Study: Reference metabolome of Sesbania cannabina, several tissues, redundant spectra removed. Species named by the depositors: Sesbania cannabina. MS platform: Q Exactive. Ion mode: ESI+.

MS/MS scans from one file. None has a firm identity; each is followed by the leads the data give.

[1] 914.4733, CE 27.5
67.055 : 287 "C5H7+"
79.055 : 240 "C6H7+"
81.071 : 301 "C6H9+"
91.055 : 150 "C7H7+"
93.070 : 263 "C7H9+"
95.013 : 155 "C5H3O2+"
95.086 : 223 "C7H11+"
105.070 : 107 "C8H9+"
107.086 : 154 "C8H11+"
121.101 : 108 "C9H13+"
335.258 : 999 "C21H35O3+"
365.123 : 95 "C18H21O8+"
457.171 : 435 "C21H29O11+"
717.384 : 450 "C39H57O12+"
Interpretation: Best ion formula, uncertain: C45H72NO18+.

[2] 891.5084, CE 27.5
71.050 : 604 "C4H7O+"
85.029 : 999 "C4H5O2+"
95.086 : 674 "C7H11+"
101.024 : 414 "C4H5O3+"
107.086 : 413 "C8H11+"
109.101 : 517 "C8H13+"
119.086 : 364 "C9H11+"
121.101 : 372 "C9H13+"
133.101 : 344 "C10H13+"
145.049 : 791 "C6H9O4+"
189.164 : 485 "C14H21+"
191.179 : 440 "C14H23+"
217.195 : 348 "C16H25+"
407.367 : 783 "C30H47+"
Interpretation: [M+H-2H2O]+ of C48H78O17; probably CC1OC(OC2C(OC3C(OC4CCC5(C)C(CCC6(C)C5CC=C5C7CC(C)(C)CC(O)C7(C)CCC56C)C4(C)C)OC(C(=O)O)C(O)C3O)OC(CO)C(O)C2O)C(O)C(O)C1O or a near isomer.

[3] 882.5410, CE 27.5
67.055 : 183 "C5H7+"
71.086 : 170 "C5H11+"
81.071 : 532 "C6H9+"
91.055 : 146 "C7H7+"
95.086 : 264 "C7H11+"
105.070 : 213 "C8H9+"
119.086 : 164 "C9H11+"
123.117 : 218 "C9H15+"
147.117 : 492 "C11H15+"
165.128 : 187 "C11H17O+"
267.159 : 805 "C15H23O4+"
285.169 : 886 "C15H25O5+"
313.273 : 922 "C19H37O3+"
523.399 : 999 "C31H55O6+"
Interpretation: Ion C43H80NO17+, likely [M+NH4]+ of C43H76O17; structure open.

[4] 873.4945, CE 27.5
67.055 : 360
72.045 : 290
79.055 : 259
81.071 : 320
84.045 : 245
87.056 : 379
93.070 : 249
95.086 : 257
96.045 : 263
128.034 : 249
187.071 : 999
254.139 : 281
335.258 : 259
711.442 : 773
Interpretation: Neutral losses: C6H10O5 to 711.442. Low-mass fragments fit 128.034 C5H6NO3+, 96.045 C5H6NO+, 95.086 C7H11+, 93.070 C7H9+, 87.056 C3H7N2O+.

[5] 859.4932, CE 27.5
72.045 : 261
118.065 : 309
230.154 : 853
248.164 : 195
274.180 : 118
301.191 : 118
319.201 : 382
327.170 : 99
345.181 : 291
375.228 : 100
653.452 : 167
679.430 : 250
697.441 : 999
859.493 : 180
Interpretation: Neutral losses: C6H10O5 to 697.441, C6H12O6 to 679.430. Low-mass fragments fit 118.065 C8H8N+.

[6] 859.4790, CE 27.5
61.029 : 44 "C2H5O2+"
67.055 : 84 "C5H7+"
69.071 : 45 "C5H9+"
79.055 : 77 "C6H7+"
81.070 : 88 "C6H9+"
85.029 : 40 "C4H5O2+"
91.055 : 53 "C7H7+"
93.070 : 57 "C7H9+"
95.086 : 39 "C7H11+"
97.029 : 43 "C5H5O2+"
105.070 : 40 "C8H9+"
549.267 : 73 "C27H42NaO10+"
551.282 : 62 "C27H44NaO10+"
859.480 : 999 "C45H72NaO14+ precursor"
Interpretation: Best ion formula, uncertain: C45H72NaO14+.

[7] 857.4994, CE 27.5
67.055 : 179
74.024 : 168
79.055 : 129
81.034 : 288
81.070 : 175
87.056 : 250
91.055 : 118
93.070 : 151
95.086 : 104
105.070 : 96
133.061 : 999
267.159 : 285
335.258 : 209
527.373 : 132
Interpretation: Low-mass fragments fit 105.070 C8H9+, 95.086 C7H11+, 93.070 C7H9+, 91.055 C7H7+, 87.056 C3H7N2O+, 81.070 C6H9+.

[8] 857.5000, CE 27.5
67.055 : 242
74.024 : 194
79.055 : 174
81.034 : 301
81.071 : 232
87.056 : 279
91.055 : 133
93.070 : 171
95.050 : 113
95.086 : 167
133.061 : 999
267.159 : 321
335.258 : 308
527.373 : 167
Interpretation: Low-mass fragments fit 95.086 C7H11+, 95.050 C6H7O+, 93.070 C7H9+, 91.055 C7H7+, 87.056 C3H7N2O+.

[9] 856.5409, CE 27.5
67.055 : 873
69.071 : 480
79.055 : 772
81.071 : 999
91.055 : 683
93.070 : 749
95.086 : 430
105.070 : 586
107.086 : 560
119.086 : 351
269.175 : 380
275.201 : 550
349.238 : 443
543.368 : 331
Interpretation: Low-mass fragments fit 119.086 C9H11+, 107.086 C8H11+, 105.070 C8H9+, 95.086 C7H11+, 93.070 C7H9+, 91.055 C7H7+.

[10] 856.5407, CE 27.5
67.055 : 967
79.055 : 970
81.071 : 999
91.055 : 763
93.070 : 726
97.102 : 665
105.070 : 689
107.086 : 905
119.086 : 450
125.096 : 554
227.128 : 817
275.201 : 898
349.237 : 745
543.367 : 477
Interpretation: Low-mass fragments fit 125.096 C8H13O+, 119.086 C9H11+, 107.086 C8H11+, 105.070 C8H9+, 97.102 C7H13+, 93.070 C7H9+, 91.055 C7H7+.

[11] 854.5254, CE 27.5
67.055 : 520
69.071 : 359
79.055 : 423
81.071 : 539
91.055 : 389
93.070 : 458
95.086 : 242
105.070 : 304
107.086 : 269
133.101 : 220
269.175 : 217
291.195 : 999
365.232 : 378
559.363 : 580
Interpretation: Low-mass fragments fit 133.101 C10H13+, 107.086 C8H11+, 105.070 C8H9+, 95.086 C7H11+, 93.070 C7H9+, 91.055 C7H7+.

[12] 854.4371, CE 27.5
67.055 : 244 "C5H7+"
81.071 : 739 "C6H9+"
91.055 : 203 "C7H7+"
95.086 : 178 "C7H11+"
105.070 : 363 "C8H9+"
119.086 : 264 "C9H11+"
121.101 : 191 "C9H13+"
123.117 : 313 "C9H15+"
147.117 : 688 "C11H15+"
165.127 : 298 "C11H17O+"
267.159 : 865 "C15H23O4+"
285.169 : 986 "C15H25O5+"
477.284 : 178 "C27H41O7+"
495.295 : 999 "C27H43O8+"
Interpretation: Ion C39H68NO19+, likely [M+NH4]+ of C39H64O19; structure open.

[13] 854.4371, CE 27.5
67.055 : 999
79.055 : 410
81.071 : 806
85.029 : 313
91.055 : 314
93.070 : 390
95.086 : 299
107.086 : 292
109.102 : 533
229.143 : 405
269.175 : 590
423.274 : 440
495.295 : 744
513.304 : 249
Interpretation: Low-mass fragments fit 109.102 C8H13+, 107.086 C8H11+, 95.086 C7H11+, 93.070 C7H9+, 91.055 C7H7+.

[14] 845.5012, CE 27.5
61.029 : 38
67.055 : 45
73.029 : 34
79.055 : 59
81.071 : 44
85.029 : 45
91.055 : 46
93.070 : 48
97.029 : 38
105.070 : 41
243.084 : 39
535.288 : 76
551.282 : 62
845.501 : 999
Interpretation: Low-mass fragments fit 105.070 C8H9+, 97.029 C5H5O2+, 93.070 C7H9+, 91.055 C7H7+.

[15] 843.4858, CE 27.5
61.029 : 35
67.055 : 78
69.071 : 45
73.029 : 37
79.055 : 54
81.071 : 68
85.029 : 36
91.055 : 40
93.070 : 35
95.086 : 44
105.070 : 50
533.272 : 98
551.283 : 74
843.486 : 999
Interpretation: Low-mass fragments fit 105.070 C8H9+, 93.070 C7H9+.

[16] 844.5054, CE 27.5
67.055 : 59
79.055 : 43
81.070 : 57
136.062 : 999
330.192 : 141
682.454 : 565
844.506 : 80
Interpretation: Neutral losses: C6H10O5 to 682.454. Low-mass fragments fit 136.062 C5H6N5+, 81.070 C6H9+.

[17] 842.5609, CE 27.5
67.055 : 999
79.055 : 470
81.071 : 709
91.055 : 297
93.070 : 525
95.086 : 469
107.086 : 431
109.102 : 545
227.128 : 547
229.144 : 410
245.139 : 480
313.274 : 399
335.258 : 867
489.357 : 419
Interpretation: Low-mass fragments fit 109.102 C8H13+, 107.086 C8H11+, 95.086 C7H11+, 93.070 C7H9+, 91.055 C7H7+.

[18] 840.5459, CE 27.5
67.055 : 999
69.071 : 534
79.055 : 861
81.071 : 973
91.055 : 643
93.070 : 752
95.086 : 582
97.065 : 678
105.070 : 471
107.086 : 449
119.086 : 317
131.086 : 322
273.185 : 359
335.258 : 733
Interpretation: Low-mass fragments fit 131.086 C10H11+, 119.086 C9H11+, 107.086 C8H11+, 105.070 C8H9+, 97.065 C6H9O+, 95.086 C7H11+, 93.070 C7H9+, 91.055 C7H7+.

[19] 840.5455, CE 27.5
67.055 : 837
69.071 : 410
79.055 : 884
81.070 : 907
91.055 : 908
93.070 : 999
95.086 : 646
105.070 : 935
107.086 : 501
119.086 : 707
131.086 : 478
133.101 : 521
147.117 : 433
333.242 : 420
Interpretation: Low-mass fragments fit 147.117 C11H15+, 133.101 C10H13+, 131.086 C10H11+, 119.086 C9H11+, 107.086 C8H11+, 105.070 C8H9+, 95.086 C7H11+, 93.070 C7H9+, 91.055 C7H7+, 81.070 C6H9+.

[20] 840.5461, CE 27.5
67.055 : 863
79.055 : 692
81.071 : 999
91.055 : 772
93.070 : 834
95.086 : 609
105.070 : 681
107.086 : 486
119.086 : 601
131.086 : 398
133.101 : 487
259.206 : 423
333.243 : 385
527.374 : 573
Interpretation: Low-mass fragments fit 133.101 C10H13+, 131.086 C10H11+, 119.086 C9H11+, 107.086 C8H11+, 105.070 C8H9+, 95.086 C7H11+, 93.070 C7H9+, 91.055 C7H7+.

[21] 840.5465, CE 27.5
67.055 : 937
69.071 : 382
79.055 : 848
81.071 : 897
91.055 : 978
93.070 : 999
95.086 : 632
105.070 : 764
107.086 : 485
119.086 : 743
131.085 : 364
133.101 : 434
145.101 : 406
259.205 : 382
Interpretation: Low-mass fragments fit 145.101 C11H13+, 133.101 C10H13+, 131.085 C10H11+, 119.086 C9H11+, 107.086 C8H11+, 105.070 C8H9+, 95.086 C7H11+, 93.070 C7H9+.

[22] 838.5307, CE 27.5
67.055 : 703 "C5H7+"
69.071 : 517 "C5H9+"
79.055 : 746 "C6H7+"
81.071 : 880 "C6H9+"
91.055 : 799 "C7H7+"
93.070 : 732 "C7H9+"
95.086 : 458 "C7H11+"
105.070 : 886 "C8H9+"
119.086 : 562 "C9H11+"
133.101 : 522 "C10H13+"
275.201 : 904 "C18H27O2+"
291.195 : 415 "C18H27O3+"
349.237 : 500 "C21H33O4+"
543.368 : 999 "C33H51O6+"
Interpretation: Best ion formula, uncertain: C45H76NO13+.

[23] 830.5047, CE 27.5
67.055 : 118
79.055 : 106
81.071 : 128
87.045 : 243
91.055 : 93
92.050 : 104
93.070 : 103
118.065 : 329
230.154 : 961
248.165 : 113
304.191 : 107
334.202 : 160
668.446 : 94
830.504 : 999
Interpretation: Low-mass fragments fit 118.065 C8H8N+, 93.070 C7H9+, 92.050 C6H6N+, 91.055 C7H7+, 87.045 C4H7O2+.

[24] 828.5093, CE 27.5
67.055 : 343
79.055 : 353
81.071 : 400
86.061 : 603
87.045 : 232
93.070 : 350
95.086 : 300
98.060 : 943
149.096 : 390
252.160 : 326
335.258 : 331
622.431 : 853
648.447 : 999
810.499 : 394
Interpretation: Neutral losses: H2O to 810.499, C6H12O6 to 648.447. Low-mass fragments fit 149.096 C10H13O+, 98.060 C5H8NO+, 95.086 C7H11+, 93.070 C7H9+, 87.045 C4H7O2+, 86.061 C4H8NO+.

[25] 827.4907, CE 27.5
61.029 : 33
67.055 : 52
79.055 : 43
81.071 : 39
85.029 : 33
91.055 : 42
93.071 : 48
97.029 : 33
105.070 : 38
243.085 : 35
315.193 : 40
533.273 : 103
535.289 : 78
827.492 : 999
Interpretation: Low-mass fragments fit 105.070 C8H9+, 91.055 C7H7+.

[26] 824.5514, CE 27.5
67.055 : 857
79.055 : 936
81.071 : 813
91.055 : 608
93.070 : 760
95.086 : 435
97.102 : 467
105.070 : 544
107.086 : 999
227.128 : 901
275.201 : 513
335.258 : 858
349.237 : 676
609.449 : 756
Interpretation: Low-mass fragments fit 107.086 C8H11+, 105.070 C8H9+, 97.102 C7H13+, 95.086 C7H11+, 93.070 C7H9+, 91.055 C7H7+.

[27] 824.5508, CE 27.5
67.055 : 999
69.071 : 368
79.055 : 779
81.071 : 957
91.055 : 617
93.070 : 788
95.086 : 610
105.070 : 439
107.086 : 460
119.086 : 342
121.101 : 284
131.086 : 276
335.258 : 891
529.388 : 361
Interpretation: Low-mass fragments fit 131.086 C10H11+, 121.101 C9H13+, 119.086 C9H11+, 107.086 C8H11+, 105.070 C8H9+, 95.086 C7H11+, 93.070 C7H9+, 91.055 C7H7+.

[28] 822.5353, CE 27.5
67.055 : 410 "C5H7+"
69.071 : 231 "C5H9+"
70.006 : 215
79.055 : 249 "C6H7+"
81.071 : 410 "C6H9+"
91.055 : 241 "C7H7+"
93.070 : 305 "C7H9+"
95.086 : 287 "C7H11+"
107.086 : 225 "C8H11+"
121.101 : 140 "C9H13+"
291.196 : 999 "C18H27O3+"
335.258 : 766 "C21H35O3+"
365.232 : 457 "C21H33O5+"
625.444 : 645
Interpretation: Ion C45H76NO12+, likely [M+NH4]+ of C45H72O12; structure open.

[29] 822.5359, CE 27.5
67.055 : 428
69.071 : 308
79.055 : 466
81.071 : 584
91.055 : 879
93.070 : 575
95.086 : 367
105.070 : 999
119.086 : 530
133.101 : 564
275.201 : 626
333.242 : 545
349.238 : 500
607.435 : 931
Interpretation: Low-mass fragments fit 133.101 C10H13+, 119.086 C9H11+, 105.070 C8H9+, 95.086 C7H11+, 93.070 C7H9+, 91.055 C7H7+.
